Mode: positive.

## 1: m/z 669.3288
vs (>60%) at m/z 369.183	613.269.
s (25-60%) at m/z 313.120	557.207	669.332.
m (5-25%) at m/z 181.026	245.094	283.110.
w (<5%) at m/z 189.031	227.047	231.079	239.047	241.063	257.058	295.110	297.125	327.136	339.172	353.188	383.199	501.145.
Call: Tentative formulas, best first: C41H46N2NaO5+ (score 0.24, explains 100%). Mass differences fit C4H8 to 613.269. Eluted at 23.6 min.

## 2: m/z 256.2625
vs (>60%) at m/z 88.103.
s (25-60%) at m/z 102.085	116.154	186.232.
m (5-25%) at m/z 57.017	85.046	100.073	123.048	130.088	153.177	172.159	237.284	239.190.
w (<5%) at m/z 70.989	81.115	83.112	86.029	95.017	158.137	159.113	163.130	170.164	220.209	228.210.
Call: Ion formula probably C16H34NO+. A better scan would help confirm this. Eluted at 23.7 min.

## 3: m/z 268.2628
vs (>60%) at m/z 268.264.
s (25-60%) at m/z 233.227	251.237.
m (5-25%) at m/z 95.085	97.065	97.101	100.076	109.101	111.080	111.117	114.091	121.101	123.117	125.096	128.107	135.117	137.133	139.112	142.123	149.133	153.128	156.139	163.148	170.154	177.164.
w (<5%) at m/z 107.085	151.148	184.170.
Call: A weak lead: FA 17:1 amide, C17H33NO, [M+H]+. Eluted at 22.9 min.
Peak formulas, by exact mass: 268.264 C17H34NO+ precursor | 251.237 C17H31O+ loss of NH3 | 233.227 C17H29+ loss of H2O + NH3 | 184.170 C11H22NO+ loss of C6H12 | 170.154 C10H20NO+ loss of C7H14 | 156.139 C9H18NO+ loss of C8H16 | 153.128 C10H17O+ loss of C7H17N | 151.148 C11H19+ loss of C6H15NO | 142.123 C8H16NO+ loss of C9H18 | 139.112 C9H15O+ loss of C8H19N | 137.133 C10H17+ loss of C7H17NO | 135.117 C10H15+ loss of C7H19NO | 128.107 C7H14NO+ loss of C10H20 | 125.096 C8H13O+ loss of C9H21N | 123.117 C9H15+ loss of C8H19NO | 121.101 C9H13+ loss of C8H21NO | 114.091 C6H12NO+ loss of C11H22 | 111.117 C8H15+ loss of C9H19NO | 111.080 C7H11O+ loss of C10H23N | 109.101 C8H13+ loss of C9H21NO | 107.085 C8H11+ loss of C9H23NO | 100.076 C5H10NO+ loss of C12H24 | 97.101 C7H13+ loss of C10H21NO | 97.065 C6H9O+ loss of C11H25N | 95.085 C7H11+ loss of C10H23NO

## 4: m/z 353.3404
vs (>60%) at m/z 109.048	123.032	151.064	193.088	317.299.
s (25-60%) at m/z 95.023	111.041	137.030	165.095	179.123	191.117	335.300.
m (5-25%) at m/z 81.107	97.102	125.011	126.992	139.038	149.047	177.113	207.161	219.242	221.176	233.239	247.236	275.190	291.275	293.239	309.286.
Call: Composition C23H45O2+; not identified further. A better scan would help confirm this. Some main peaks are unassigned, so the spectrum may be mixed. Eluted at 23.9 min.

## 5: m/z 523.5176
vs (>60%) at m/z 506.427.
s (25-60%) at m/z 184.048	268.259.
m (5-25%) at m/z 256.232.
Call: Ion formula probably C33H67N2O2+. A better scan would help confirm this. Some main peaks are unassigned, so the spectrum may be mixed. Eluted at 23.7 min.

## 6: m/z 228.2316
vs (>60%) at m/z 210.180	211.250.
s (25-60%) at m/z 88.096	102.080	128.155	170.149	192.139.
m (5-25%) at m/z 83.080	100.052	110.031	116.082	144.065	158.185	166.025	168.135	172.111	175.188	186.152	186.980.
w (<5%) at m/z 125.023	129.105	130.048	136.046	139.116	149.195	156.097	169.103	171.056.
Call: Ion formula probably C14H30NO+. Some main peaks are unassigned, so the spectrum may be mixed. Eluted at 23.6 min.

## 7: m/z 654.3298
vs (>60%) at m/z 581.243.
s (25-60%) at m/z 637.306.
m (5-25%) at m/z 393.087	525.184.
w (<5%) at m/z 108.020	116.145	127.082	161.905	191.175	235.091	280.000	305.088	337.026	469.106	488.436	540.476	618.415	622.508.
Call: Ion formula probably C33H54NO8P2+. Eluted at 22.8 min.
Peak formulas, by exact mass: 637.306 C33H51O8P2+ loss of NH3 | 581.243 C29H43O8P2+ loss of C4H11N | 393.087 C15H23O8P2+
Candidates for C33H50O8P2 [M+NH4]+, with the chance of each: CC(C)(C)c1ccc(OP2(=O)OCC3(CO2)COP(=O)(Oc2ccc(C(C)(C)C)cc2C(C)(C)C)OC3)c(C(C)(C)C)c1, p=0.33 | not listed, p=0.67

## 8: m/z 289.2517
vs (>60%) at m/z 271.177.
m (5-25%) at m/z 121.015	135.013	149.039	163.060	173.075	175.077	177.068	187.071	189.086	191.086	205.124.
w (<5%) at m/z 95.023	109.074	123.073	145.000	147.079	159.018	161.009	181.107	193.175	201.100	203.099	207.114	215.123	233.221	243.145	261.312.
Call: Composition C20H33O+; not identified further. A better scan would help confirm this. Some main peaks are unassigned, so the spectrum may be mixed. Eluted at 23.4 min.

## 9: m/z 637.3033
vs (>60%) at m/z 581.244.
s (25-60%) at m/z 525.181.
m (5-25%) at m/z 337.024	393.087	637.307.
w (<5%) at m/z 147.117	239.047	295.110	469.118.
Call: Tentative formulas, best first: C27H50NaO15+ (score 0.44, explains 100%). Mass differences fit C4H8 to 581.244. Eluted at 23.8 min.

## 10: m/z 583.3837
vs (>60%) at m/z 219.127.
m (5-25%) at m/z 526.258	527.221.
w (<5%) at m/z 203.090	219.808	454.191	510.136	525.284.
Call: Ion formula probably C33H51N4O5+. This ion alone may not settle the call. Eluted at 22.8 min.

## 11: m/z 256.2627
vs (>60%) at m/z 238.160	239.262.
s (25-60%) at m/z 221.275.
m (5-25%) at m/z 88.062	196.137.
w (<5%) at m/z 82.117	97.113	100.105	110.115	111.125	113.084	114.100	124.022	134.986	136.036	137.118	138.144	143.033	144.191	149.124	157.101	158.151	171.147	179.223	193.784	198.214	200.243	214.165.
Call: Ion formula probably C16H34NO+. Eluted at 22.7 min.

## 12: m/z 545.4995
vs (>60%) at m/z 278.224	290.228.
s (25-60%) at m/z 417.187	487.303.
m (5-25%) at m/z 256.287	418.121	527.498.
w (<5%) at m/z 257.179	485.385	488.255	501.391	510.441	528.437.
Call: Ion formula probably C33H66N2NaO2+. This ion alone may not settle the call. Some main peaks are unassigned, so the spectrum may be mixed. Eluted at 23.9 min.

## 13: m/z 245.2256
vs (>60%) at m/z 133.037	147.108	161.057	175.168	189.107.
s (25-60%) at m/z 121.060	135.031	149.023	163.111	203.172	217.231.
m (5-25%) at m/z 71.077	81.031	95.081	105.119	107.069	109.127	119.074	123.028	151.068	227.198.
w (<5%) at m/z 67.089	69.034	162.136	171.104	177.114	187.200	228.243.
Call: Composition C18H29+; not identified further. A better scan would help confirm this. Some main peaks are unassigned, so the spectrum may be mixed. Eluted at 23.8 min.

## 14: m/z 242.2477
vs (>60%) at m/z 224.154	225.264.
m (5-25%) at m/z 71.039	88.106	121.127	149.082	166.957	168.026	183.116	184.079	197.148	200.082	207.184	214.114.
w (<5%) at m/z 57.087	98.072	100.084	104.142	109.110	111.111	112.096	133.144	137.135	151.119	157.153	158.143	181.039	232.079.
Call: Ion formula probably C15H32NO+. A better scan would help confirm this. Some main peaks are unassigned, so the spectrum may be mixed. Eluted at 23.9 min.

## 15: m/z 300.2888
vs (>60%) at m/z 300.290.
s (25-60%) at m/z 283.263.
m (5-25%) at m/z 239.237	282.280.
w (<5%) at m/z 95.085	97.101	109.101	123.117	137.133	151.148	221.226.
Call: Likely Palmitoylethanolamide, CCCCCCCCCCCCCCCC(=O)NCCO or a close isomer (C18H37NO2, [M+H]+). Class: Organonitrogen compounds. Eluted at 22.8 min.
Peak formulas, by exact mass: 300.290 C18H38NO2+ precursor | 283.263 C18H35O2+ loss of NH3 | 282.280 C18H36NO+ loss of H2O | 239.237 C16H31O+ loss of C2H7NO | 123.117 C9H15+ loss of C9H23NO2 | 109.101 C8H13+ loss of C10H25NO2 | 95.085 C7H11+
Candidates for C18H37NO2 [M+H]+, with the chance of each: Palmitoylethanolamide, CCCCCCCCCCCCCCCC(=O)NCCO, p=0.74 | 2-aminoethyl hexadecanoate, CCCCCCCCCCCCCCCC(=O)OCCN, p=0.04 | not listed, p=0.22

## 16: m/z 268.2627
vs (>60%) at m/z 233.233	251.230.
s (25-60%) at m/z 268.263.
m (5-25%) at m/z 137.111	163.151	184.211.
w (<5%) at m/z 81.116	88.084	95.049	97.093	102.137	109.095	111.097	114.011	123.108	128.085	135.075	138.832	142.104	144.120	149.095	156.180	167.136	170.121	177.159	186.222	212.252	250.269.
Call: Ion formula probably C17H34NO+. Possibly formed in the source. Some main peaks are unassigned, so the spectrum may be mixed. Eluted at 24.0 min.

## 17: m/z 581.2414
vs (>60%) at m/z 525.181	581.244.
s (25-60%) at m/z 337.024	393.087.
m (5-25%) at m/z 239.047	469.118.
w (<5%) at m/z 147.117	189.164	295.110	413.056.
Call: Tentative formulas, best first: C30H37N4O6S+ (score 0.12, explains 100%). Mass differences fit C4H8 to 525.181. Low-mass fragments fit 147.117 C11H15+. Eluted at 23.5 min.

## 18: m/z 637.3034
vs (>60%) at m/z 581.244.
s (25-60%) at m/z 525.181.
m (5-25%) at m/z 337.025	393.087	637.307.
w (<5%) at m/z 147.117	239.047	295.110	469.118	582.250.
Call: Ion formula probably C33H51O8P2+. This ion alone may not settle the call. Eluted at 22.8 min.
Peak formulas, by exact mass: 637.307 C33H51O8P2+ precursor | 581.244 C29H43O8P2+ loss of C4H8 | 525.181 C25H35O8P2+ loss of C8H16 | 469.118 C21H27O8P2+ loss of C12H24 | 393.087 C15H23O8P2+ | 337.025 C11H15O8P2+

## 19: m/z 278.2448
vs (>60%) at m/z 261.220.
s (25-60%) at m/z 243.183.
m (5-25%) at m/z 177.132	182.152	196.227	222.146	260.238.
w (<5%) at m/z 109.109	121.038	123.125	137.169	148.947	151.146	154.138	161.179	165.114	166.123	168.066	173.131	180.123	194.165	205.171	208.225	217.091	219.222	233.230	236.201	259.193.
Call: Ion formula probably C16H33NNaO+. This ion alone may not settle the call. Eluted at 23.5 min.

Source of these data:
Organism or sample type: Homo sapiens
Instrument: LTQ Orbitrap Velos
Preparation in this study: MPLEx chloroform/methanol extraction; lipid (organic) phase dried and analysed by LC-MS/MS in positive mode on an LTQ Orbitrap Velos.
This injection: material: Calu-3 2B4 cells; method: lipidomics, positive mode; treatment: mock infection; time: 12 hours
Data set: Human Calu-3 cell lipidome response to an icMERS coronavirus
